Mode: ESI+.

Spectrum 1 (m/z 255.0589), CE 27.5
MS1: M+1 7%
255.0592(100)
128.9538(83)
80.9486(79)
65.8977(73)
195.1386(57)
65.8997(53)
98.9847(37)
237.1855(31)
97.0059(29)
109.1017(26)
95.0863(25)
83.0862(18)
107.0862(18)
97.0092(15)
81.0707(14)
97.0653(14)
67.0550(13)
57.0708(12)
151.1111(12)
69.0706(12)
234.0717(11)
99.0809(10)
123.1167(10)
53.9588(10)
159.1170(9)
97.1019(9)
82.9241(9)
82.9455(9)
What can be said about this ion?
Unassigned. Elutes at 316 s.

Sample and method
Source: Homo sapiens
Instrument: Thermo Q Exactive Orbitrap
Sample metadata: strain: TERT-hWA; method: hexane phase; reversed phase C18; positive mode; time: day 19; material: Adipocyte spheroids; treatment: adipogenic differentiation cocktail; extract: hexane phase
Data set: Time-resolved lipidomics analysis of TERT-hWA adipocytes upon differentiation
